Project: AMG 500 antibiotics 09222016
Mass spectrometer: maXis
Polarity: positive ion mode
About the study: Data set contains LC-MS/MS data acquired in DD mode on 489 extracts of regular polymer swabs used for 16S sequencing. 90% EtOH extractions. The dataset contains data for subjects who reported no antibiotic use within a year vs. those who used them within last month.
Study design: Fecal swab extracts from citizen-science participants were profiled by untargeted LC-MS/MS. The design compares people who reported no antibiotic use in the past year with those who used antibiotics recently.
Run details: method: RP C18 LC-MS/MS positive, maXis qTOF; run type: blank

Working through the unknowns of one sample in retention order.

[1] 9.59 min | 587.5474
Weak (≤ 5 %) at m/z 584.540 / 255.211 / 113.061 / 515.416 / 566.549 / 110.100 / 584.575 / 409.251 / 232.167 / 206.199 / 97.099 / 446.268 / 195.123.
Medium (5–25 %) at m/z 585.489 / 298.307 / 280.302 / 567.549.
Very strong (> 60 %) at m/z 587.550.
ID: Ion formula C36H72N2NaO2+; adduct and structure open. This ion alone may not settle the call.

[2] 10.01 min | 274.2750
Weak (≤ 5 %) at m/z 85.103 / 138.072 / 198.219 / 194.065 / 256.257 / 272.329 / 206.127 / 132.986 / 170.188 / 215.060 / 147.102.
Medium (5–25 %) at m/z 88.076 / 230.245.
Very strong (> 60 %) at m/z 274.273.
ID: Ion formula C16H36NO2+; adduct and structure open.

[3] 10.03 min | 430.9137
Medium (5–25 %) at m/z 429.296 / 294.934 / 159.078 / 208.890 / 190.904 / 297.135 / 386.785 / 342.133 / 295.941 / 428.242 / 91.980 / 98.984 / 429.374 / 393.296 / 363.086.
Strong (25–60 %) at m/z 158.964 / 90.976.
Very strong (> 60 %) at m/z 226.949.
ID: Likely inorganic or metal-containing ion. This scan alone may not settle the call. (p = 0.78)

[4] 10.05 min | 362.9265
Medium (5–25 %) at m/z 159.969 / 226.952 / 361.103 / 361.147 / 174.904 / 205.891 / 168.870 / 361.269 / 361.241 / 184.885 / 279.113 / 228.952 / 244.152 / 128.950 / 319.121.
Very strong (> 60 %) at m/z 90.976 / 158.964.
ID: Likely inorganic or metal-containing ion. (p = 0.80)

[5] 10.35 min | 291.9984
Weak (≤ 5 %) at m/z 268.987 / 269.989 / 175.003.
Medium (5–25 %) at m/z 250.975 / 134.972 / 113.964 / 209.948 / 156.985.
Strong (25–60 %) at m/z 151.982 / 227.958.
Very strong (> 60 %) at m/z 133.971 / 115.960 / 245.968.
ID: Likely inorganic or metal-containing ion. (p = 0.80)

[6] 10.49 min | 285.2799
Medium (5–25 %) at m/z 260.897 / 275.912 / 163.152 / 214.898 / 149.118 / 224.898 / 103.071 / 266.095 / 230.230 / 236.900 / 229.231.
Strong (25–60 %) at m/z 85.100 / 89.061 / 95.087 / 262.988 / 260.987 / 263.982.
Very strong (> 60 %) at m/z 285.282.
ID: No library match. No confident formula. By mass alone: 85.100 C6H13+.

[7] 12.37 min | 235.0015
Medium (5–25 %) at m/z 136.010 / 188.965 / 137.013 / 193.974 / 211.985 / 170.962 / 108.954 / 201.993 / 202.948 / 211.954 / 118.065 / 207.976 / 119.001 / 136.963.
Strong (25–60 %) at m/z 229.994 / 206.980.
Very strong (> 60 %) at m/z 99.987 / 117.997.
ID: Likely inorganic or metal-containing ion. (p = 0.80)
